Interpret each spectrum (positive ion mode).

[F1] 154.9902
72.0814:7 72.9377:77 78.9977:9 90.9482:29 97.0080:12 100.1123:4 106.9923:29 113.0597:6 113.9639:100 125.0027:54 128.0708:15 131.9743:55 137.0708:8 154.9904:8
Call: Likely iron adduct ion: FeC4H7N2O+. Confidence 0.90. Eluted at 8.8 min.

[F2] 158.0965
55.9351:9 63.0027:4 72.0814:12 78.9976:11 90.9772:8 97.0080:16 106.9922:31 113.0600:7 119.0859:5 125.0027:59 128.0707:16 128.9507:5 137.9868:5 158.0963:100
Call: No formula scored well. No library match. Eluted at 8.8 min.

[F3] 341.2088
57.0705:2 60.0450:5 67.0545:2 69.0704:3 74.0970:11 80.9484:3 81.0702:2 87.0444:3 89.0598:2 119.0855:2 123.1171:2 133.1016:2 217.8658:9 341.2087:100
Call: Composition C20H30NaO3+; not identified further. This ion alone may not settle the call. Eluted at 8.7 min.

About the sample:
Source given for the study: environmental samples
MS platform: Q Exactive HF
Preparation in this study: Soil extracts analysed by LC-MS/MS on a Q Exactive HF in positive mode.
Run details: material: forest soil; setting: forest; method: positive mode LC-MS/MS, Q Exactive HF
Data set: Tuebingen Forest Soil Meta-Metabolome
Keywords: Soil, Meta-Metabolome
